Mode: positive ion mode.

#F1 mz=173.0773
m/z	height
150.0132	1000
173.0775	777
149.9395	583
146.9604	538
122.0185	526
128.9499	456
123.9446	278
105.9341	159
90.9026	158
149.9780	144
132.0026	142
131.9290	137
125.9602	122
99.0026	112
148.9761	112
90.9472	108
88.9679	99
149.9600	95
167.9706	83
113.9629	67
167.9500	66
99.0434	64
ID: Ion formula probably C6H14NaO4+. The call may need more than this one scan. Much of the strong signal is not assigned to this ion. Elutes at 1.1 min.

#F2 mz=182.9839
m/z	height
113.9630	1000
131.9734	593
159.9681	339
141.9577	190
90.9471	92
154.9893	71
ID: Reads as inorganic or metal-containing ion. Confidence 0.80. Elutes at 1.1 min.

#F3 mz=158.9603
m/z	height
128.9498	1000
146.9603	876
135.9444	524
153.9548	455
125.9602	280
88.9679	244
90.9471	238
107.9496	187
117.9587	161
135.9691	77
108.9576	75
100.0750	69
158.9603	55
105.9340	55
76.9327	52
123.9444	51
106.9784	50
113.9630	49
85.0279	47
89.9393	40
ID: Reads as inorganic or metal-containing ion. Confidence 0.80. Elutes at 1.1 min.

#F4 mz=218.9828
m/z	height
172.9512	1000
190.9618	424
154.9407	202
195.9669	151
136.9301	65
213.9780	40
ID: Reads as inorganic or metal-containing ion. Confidence 0.80. Elutes at 1.1 min.

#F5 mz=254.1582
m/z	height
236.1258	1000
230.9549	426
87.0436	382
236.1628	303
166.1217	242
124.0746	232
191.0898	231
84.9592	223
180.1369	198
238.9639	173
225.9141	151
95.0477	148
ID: The ion is C10H24NO6+. A better scan would help confirm this. Elutes at 1.1 min.

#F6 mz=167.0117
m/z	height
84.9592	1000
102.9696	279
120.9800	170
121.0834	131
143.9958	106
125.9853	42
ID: Reads as inorganic or metal-containing ion. Confidence 0.80. Elutes at 1.1 min.

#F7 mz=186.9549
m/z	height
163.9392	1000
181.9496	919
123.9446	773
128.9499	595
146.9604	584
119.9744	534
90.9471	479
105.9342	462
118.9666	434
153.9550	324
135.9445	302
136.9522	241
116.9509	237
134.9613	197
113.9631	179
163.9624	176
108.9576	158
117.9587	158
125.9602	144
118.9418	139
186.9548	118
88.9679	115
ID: Reads as inorganic or metal-containing ion. Confidence 0.80. Elutes at 1.1 min.

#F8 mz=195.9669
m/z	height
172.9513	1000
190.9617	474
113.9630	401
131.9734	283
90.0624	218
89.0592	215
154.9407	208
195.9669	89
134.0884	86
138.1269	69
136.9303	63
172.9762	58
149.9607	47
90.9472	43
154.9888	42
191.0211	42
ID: Reads as inorganic or metal-containing ion. Confidence 0.80. Elutes at 1.1 min.

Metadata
Source given for the study: environmental samples
Mass spectrometer: Q Exactive
Setting: BEAST 2018 mesocosm experiment
Material: sea spray aerosol
Bloom: 2
Time: time point A
Study: Non-targted MS/MS of Seaspray Aerosols amd DOM from BEAST 2018 experiment
